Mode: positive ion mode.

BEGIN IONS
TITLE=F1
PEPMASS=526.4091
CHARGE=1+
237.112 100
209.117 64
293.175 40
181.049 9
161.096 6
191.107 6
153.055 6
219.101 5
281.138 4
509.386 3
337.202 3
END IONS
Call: Tentative composition C30H56NO6+. Another ion of the same compound would help confirm this. Eluted at 433 s.
Peak formulas, by exact mass: 153.055: C8H9O3+ | 161.096: C11H13O+ | 181.049: C9H9O4+ | 191.107: C12H15O2+ | 209.117: C12H17O3+ | 219.101: C13H15O3+ | 237.112: C13H17O4+ | 281.138: C15H21O5+

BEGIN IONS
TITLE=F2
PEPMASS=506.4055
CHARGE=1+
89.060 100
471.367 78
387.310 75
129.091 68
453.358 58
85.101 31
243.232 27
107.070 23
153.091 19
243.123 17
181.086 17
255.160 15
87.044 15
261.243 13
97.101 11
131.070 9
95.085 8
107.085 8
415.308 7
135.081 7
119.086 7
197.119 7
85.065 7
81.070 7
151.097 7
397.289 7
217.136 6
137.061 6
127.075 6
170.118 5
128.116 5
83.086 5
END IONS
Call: Tentative composition C27H56NO7+. Eluted at 438 s.
Peak formulas, by exact mass: 81.070: C6H9+ | 83.086: C6H11+ | 85.065: C5H9O+ | 85.101: C6H13+ | 87.044: C4H7O2+ | 95.085: C7H11+ | 97.101: C7H13+ | 107.070: C4H11O3+ | 107.085: C8H11+ | 119.086: C9H11+ | 127.075: C7H11O2+ | 129.091: C7H13O2+ | 131.070: C6H11O3+ | 135.081: C9H11O+ | 151.097: C6H15O4+ | 153.091: C9H13O2+ | 170.118: C9H16NO2+ | 181.086: C10H13O3+ | 243.123: C12H19O5+ | 243.232: C15H31O2+ | 255.160: C14H23O4+ | 261.243: C15H33O3+ | 387.310: C22H43O5+ | 453.358: C27H49O5+ | 471.367: C27H51O6+

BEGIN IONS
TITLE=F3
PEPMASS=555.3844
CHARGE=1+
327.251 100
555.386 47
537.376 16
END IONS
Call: Ion C29H56NaO8+, likely [M+Na]+ of C29H56O8; structure open. Another ion of the same compound would help confirm this. Eluted at 438 s.
Peak formulas, by exact mass: 327.251: C17H36NaO4+ | 537.376: C29H54NaO7+ | 555.386: precursor

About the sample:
Source given for the study: environmental samples
Acquired on: Q Exactive
Run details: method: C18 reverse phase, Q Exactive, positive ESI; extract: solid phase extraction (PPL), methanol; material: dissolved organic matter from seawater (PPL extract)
Study: Lab ETNP 2017 and 2018
